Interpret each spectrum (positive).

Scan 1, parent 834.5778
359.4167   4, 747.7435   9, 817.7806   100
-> Best ion formula, uncertain: C40H84NO16+. A better scan would help confirm this. Some main peaks are unassigned, so the spectrum may be mixed. RT 893 s.

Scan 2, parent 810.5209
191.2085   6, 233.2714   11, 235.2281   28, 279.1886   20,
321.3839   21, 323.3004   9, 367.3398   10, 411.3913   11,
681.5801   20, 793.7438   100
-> Ion formula C40H76NO15+; adduct and structure open. A better scan would help confirm this. Some main peaks are unassigned, so the spectrum may be mixed. RT 897 s.

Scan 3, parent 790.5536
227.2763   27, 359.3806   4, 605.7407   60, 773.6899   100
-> Best ion formula, uncertain: C38H80NO15+. A better scan would help confirm this. Some main peaks are unassigned, so the spectrum may be mixed. RT 903 s.

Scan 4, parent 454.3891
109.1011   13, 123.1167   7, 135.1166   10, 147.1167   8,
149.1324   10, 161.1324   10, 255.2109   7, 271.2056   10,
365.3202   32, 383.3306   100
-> Likely formula C27H48O4 ([M+NH4]+, ion C27H52NO4+). A better scan would help confirm this. Estimated probability 0.80. RT 905 s.
Annotated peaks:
  109.1011: C8H13+
  123.1167: C9H15+
  135.1166: C10H15+
  147.1167: C11H15+
  149.1324: C11H17+
  161.1324: C12H17+
  365.3202: C27H41+ (loss of H11NO4)
  383.3306: C27H43O+ (loss of H9NO3)

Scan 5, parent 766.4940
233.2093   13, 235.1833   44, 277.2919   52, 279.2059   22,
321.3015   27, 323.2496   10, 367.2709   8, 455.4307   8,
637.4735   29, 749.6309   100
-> Ion formula C38H72NO14+; adduct and structure open. A better scan would help confirm this. Some main peaks are unassigned, so the spectrum may be mixed. RT 909 s.

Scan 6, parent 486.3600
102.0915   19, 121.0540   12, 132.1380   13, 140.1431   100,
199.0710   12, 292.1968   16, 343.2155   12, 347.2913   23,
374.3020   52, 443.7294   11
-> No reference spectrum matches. No formula scored well. By mass alone: 140.1431 C9H18N+, 132.1380 C7H18NO+. RT 915 s.

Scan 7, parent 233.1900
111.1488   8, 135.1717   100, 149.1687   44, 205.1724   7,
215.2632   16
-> Ion formula C16H25O+; adduct and structure open. A better scan would help confirm this. Some main peaks are unassigned, so the spectrum may be mixed. RT 923 s.

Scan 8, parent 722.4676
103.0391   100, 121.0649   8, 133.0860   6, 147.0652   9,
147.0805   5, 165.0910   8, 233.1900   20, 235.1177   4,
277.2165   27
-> Tentatively CC(C)(C)CC(C)(C)c1ccc(OCCOCCOCCOCCOCCOCCOCCOCCOCCOCCOCC(=O)O)cc1 (C36H64O13, [M+NH4]+). Estimated probability 0.54. RT 924 s.
Structure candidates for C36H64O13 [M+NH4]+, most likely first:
  CC(C)(C)CC(C)(C)c1ccc(OCCOCCOCCOCCOCCOCCOCCOCCOCCOCCOCC(=O)O)cc1: 54%
  CCCCCCCCc1ccc(OCCOCCOCCOCCOCCOCCOCCOCCOCCOCCOCC(=O)O)cc1: 14%
  other: 32%
Annotated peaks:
  103.0391: C4H7O3+
  121.0649: C8H9O+
  133.0860: C6H13O3+
  147.0652: C6H11O4+
  147.0805: C10H11O+
  165.0910: C10H13O2+
  233.1900: C16H25O+
  235.1177: C10H19O6+
  277.2165: C18H29O2+

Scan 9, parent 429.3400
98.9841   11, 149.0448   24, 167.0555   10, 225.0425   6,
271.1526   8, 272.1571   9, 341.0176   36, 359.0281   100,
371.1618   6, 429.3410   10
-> Reads as siloxane background ion. Estimated probability 0.95. RT 927 s.

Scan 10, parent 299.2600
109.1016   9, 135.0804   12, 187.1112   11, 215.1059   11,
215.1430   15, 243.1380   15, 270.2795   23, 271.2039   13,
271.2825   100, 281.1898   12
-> Best ion formula, uncertain: C18H35O3+. A better scan would help confirm this. RT 931 s.

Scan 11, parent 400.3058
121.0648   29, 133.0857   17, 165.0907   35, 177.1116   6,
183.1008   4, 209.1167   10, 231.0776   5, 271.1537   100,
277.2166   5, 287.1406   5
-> [M+NH4]+ of C22H38O5, probably Triton X-45(n=4), CC(C)(C)CC(C)(C)c1ccc(OCCOCCOCCOCCO)cc1. Estimated probability 0.74. RT 934 s.
Structure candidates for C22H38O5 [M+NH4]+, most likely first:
  Triton X-45(n=4), CC(C)(C)CC(C)(C)c1ccc(OCCOCCOCCOCCO)cc1: 74%
  CCCCCC(C)(C)c1ccc(OCCOCCOCCOCCO)cc1: 4%
  other: 22%
Annotated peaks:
  121.0648: C8H9O+
  165.0907: C10H13O2+
  209.1167: C12H17O3+
  271.1537: C14H23O5+ from *c1ccc(OCCOCCOCCOCCO)cc1

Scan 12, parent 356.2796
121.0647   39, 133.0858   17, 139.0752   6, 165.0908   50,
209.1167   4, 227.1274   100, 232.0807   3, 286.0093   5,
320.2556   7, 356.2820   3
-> Tentatively CC(C)(C)CC(C)(C)c1ccc(OCCOCCOCCO)cc1 (C20H34O4, [M+NH4]+). Class: Benzene and substituted derivatives. Estimated probability 0.65. RT 938 s.
Structure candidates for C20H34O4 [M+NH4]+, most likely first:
  CC(C)(C)CC(C)(C)c1ccc(OCCOCCOCCO)cc1: 65%
  CCCCCC(C)(C)c1ccc(OCCOCCOCCO)cc1: 6%
  other: 29%
Annotated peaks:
  121.0647: C8H9O+
  139.0752: C8H11O2+
  165.0908: C10H13O2+
  227.1274: C12H19O4+
  356.2820: precursor

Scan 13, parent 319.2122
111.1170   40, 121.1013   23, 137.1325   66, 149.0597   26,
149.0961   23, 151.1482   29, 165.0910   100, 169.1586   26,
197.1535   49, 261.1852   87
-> Best ion formula, uncertain: C16H31O6+. This spectrum alone may not be enough to confirm it. Estimated probability 0.65. RT 940 s.
Annotated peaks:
  111.1170: C8H15+
  121.1013: C9H13+
  137.1325: C10H17+
  149.0597: C9H9O2+
  149.0961: C10H13O+
  151.1482: C11H19+
  165.0910: C10H13O2+
  169.1586: C11H21O+
  197.1535: C12H21O2+

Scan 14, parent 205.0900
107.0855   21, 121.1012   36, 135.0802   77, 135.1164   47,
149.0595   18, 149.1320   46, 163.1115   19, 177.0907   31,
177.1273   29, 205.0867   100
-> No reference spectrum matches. No formula scored well. RT 940 s.

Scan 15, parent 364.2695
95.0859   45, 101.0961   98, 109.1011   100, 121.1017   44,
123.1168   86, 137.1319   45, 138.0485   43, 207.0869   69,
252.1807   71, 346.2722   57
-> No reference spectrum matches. Candidate ion formulas, none certain: C18H38NO6+ (58% of fragment height). By mass alone: 137.1319 C10H17+, 123.1168 C9H15+, 121.1017 C9H13+, 109.1011 C8H13+, 95.0859 C7H11+. RT 944 s.

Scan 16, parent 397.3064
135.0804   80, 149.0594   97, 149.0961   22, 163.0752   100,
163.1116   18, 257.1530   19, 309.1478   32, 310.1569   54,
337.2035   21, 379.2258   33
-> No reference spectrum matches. Candidate ion formulas, none certain: C25H42NaO2+ (63% of fragment height). RT 946 s.

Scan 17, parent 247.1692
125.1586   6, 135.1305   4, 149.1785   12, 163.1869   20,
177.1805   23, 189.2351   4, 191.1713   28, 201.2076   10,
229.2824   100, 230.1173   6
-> Ion formula C16H23O2+; adduct and structure open. A better scan would help confirm this. Some main peaks are unassigned, so the spectrum may be mixed. RT 947 s.

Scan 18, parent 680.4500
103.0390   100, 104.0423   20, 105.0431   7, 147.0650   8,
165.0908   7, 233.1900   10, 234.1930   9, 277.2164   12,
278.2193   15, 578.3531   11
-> Best ion formula, uncertain: C34H64NO12+. The selected precursor is its M+2 isotope peak. Estimated probability 0.54. RT 950 s.

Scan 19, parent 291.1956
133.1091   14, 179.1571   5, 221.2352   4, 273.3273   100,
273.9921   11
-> Ion formula C18H27O3+; adduct and structure open. A better scan would help confirm this. Some main peaks are unassigned, so the spectrum may be mixed. RT 953 s.

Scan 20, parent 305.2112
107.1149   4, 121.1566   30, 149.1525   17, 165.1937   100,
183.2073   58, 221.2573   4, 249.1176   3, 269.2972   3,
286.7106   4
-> Ion formula C19H29O3+; adduct and structure open. A better scan would help confirm this. Some main peaks are unassigned, so the spectrum may be mixed. RT 954 s.

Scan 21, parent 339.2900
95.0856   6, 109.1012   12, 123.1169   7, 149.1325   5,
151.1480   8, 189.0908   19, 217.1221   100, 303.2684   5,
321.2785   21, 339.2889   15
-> Ion formula C21H39O3+; adduct and structure open. Some main peaks are unassigned, so the spectrum may be mixed. RT 955 s.

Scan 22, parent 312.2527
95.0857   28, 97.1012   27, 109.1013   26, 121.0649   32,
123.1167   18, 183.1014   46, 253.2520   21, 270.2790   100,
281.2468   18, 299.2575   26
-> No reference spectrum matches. No formula scored well. By mass alone: 123.1167 C9H15+, 109.1013 C8H13+, 97.1012 C7H13+, 95.0857 C7H11+. RT 958 s.

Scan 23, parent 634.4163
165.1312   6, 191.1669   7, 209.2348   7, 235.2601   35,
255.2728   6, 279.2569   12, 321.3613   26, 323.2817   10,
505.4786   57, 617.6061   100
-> Ion formula C32H60NO11+; adduct and structure open. A better scan would help confirm this. Some main peaks are unassigned, so the spectrum may be mixed. RT 961 s.

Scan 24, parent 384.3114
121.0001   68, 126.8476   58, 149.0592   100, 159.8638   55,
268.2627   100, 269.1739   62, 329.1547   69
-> Best ion formula, uncertain: C22H42NO4+. A better scan would help confirm this. Estimated probability 0.71. RT 964 s.
Annotated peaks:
  149.0592: C9H9O2+
  268.2627: C17H34NO+
  269.1739: C15H25O4+

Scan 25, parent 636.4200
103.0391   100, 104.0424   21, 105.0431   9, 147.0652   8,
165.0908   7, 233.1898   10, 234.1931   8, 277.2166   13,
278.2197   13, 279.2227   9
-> Best ion formula, uncertain: C32H60NO11+. The selected precursor is its M+2 isotope peak. Estimated probability 0.71. RT 965 s.

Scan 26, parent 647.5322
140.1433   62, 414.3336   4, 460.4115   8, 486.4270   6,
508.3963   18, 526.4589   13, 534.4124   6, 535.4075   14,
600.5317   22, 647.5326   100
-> Reads as inorganic or metal-containing ion. A better scan would help confirm this. Estimated probability 0.78. RT 971 s.

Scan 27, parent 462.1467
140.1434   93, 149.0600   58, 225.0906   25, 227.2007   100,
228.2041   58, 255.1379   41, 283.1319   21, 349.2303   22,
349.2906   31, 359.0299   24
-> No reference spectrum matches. No formula scored well. By mass alone: 140.1434 C9H18N+. RT 972 s.

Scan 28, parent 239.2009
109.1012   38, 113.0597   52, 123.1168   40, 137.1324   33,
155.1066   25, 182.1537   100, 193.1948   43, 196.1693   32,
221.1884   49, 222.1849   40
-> Likely formula C15H26O2 ([M+H]+, ion C15H27O2+). Estimated probability 0.81. RT 975 s.
Annotated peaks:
  109.1012: C8H13+
  113.0597: C6H9O2+
  123.1168: C9H15+
  137.1324: C10H17+
  155.1066: C9H15O2+ (loss of C6H12)
  193.1948: C14H25+ (loss of CH2O2)
  221.1884: C15H25O+ (loss of H2O)

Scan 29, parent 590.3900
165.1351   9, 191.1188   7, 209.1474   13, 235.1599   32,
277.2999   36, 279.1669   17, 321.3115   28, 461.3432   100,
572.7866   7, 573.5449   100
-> Ion formula C30H56NO10+; adduct and structure open. A better scan would help confirm this. Some main peaks are unassigned, so the spectrum may be mixed. RT 980 s.

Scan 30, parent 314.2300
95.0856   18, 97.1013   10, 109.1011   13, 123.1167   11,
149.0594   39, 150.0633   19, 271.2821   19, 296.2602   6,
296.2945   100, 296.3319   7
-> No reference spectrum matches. No formula scored well. By mass alone: 109.1011 C8H13+, 97.1013 C7H13+, 95.0856 C7H11+. RT 982 s.

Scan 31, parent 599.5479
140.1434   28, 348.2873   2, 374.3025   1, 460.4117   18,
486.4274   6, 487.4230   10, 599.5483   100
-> Likely formula C35H66N8 ([M+H]+, ion C35H67N8+). Class: Organonitrogen compounds. Estimated probability 0.88. RT 984 s.
Structure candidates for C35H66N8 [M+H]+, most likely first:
  CC(C)(C)CC(C)(C)Nc1nc2nc(n1)N(C1CC(C)(C)NC(C)(C)C1)CCCCCCN2C1CC(C)(C)NC(C)(C)C1: 25%
  Cc1nc(NC2CCCCC2)nc(N(CCCCCCN(C)C2CC(C)(C)NC(C)(C)C2)C2CC(C)(C)NC(C)(C)C2)n1: 6%
  other: 69%
Annotated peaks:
  140.1434: C9H18N+
  348.2873: C18H34N7+
  460.4117: C26H50N7+
  486.4274: C28H52N7+
  487.4230: C27H51N8+
  599.5483: precursor

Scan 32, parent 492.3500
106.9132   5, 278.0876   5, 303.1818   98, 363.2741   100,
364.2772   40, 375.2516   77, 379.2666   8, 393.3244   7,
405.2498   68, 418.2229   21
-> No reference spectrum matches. Candidate ion formulas, none certain: C25H50NO8+ (57% of fragment height). RT 994 s.

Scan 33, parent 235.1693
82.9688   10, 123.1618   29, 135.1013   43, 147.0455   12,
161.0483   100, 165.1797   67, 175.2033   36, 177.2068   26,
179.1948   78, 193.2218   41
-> Ion formula C15H23O2+; adduct and structure open. A better scan would help confirm this. Some main peaks are unassigned, so the spectrum may be mixed. RT 1001 s.

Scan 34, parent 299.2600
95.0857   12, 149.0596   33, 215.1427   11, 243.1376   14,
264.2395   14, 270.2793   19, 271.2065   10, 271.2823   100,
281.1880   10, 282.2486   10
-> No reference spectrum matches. No formula scored well. By mass alone: 95.0857 C7H11+. RT 1004 s.

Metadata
Sample origin: Homo sapiens
Acquired on: LTQ Orbitrap Velos
Study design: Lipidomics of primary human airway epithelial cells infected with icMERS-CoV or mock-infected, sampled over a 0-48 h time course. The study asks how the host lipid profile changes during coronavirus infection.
This injection: material: primary human airway epithelial cells; method: lipidomics LC-MS/MS positive mode, HSS T3 column, LTQ Orbitrap Velos; time: 12 h; treatment: mock infection
Dataset: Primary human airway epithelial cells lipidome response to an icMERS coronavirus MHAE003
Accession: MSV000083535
